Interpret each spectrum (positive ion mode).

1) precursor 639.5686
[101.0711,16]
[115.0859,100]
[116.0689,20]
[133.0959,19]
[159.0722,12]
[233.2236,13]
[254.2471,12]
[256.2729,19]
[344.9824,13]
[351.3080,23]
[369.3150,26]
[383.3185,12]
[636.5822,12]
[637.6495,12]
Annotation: Ion formula probably C38H75N2O5+. Likely class: Carboxylic acids and derivatives. Confidence 0.57. RT = 11.8 min.
Structure candidates for C38H74N2O5 [M+H]+, most likely first: CCCCCCCCCCCCCCCCC(=O)OC(CCCCCCCC)CCCCCCC(=O)NC(CCCN)C(=O)O, p=0.18; none of these, p=0.82

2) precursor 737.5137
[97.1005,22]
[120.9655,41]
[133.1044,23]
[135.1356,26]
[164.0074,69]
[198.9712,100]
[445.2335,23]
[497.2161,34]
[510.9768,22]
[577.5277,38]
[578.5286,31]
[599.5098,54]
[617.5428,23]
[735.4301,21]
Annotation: Small ions: 97.1005 C7H13+. RT = 11.9 min

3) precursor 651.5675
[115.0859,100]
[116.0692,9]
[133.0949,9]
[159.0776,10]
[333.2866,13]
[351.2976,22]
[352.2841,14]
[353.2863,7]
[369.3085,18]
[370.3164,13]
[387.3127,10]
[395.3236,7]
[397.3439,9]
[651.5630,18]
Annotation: Ion formula probably C39H75N2O5+. Confidence 0.57. RT = 11.9 min.
Structure candidates for C39H74N2O5 [M+H]+, most likely first: CCCCCCCCC=CCCCCCCCC(=O)OC(CCCCCCCC)CCCCCCC(=O)NC(CCCN)C(=O)O, p=0.18; CCCCCCC=CCCCCCCCC(=O)OC(CCCCCCCCC)CCCCCCCC(=O)NC(CCCN)C(=O)O, p=0.07; CCCCCCCC=CCCCCCCCC(=O)OC(CCCCCCCC)CCCCCCCC(=O)NC(CCCN)C(=O)O, p=0.04; none of these, p=0.71

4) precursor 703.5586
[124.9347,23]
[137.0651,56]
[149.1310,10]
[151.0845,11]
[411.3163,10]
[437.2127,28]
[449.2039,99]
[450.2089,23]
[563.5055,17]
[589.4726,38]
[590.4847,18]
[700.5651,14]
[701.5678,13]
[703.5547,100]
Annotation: Ion formula probably C40H76N2NaO6+. This ion alone may not settle the call. RT = 12.0 min

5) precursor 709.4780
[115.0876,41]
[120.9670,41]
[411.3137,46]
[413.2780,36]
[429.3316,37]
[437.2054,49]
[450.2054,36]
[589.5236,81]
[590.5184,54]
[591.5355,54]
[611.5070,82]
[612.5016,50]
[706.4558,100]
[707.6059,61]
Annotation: Ion formula probably C38H71NaO8P+. RT = 12.0 min

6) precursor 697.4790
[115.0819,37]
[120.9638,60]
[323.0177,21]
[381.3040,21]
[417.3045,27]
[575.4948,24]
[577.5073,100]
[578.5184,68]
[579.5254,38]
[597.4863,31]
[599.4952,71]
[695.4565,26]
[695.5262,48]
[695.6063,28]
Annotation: A weak lead: PA 34:1, C37H71O8P, [M+Na]+. RT = 12.1 min

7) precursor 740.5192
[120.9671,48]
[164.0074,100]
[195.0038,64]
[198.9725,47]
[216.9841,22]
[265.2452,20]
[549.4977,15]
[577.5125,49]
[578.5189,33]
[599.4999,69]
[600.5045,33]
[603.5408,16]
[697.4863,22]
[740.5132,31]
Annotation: Precursor loses C2H8NO4P to 599.4999. Likely the lipid PE 34:1 (C39H76NO8P, [M+Na]+). Confidence 0.74. RT = 12.2 min

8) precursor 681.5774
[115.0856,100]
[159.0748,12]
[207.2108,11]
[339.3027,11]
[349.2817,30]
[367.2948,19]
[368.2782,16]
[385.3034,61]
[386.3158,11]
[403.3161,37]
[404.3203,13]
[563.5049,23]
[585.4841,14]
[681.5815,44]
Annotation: Ion formula probably C40H77N2O6+. Confidence 0.57. RT = 12.3 min.
Structure candidates for C40H76N2O6 [M+H]+, most likely first: CCCCCCCCCCCCCC(CC(=O)NC(CCCN)C(=O)O)OC(=O)C(O)CCCCCCCCC1CC1CCCCCC, p=0.20; CCCCCCCCCCCCCC(CC(=O)NC(CCCN)C(=O)O)OC(=O)CC(O)CCCCCCCC1CC1CCCCCC, p=0.04; none of these, p=0.76

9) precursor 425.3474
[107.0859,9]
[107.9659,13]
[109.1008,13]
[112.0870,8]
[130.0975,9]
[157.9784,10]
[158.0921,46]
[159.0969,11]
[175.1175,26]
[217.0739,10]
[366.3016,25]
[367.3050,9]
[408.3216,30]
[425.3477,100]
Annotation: Precursor loses NH3 to 408.3216. A weak lead: FA 17:1 amide of arginine, C23H44N4O3, [M+H]+. Confidence 0.68. RT = 12.3 min

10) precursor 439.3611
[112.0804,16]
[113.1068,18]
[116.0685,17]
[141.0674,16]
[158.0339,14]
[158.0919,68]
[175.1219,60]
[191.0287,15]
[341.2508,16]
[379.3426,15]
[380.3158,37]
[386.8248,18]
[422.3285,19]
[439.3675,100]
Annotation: Precursor loses C2H4O2 to 379.3426. Likely the lipid FA 18:1 amide of arginine (C24H46N4O3, [M+H]+). RT = 12.3 min

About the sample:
Instrument: maXis
Run type: blank
Method: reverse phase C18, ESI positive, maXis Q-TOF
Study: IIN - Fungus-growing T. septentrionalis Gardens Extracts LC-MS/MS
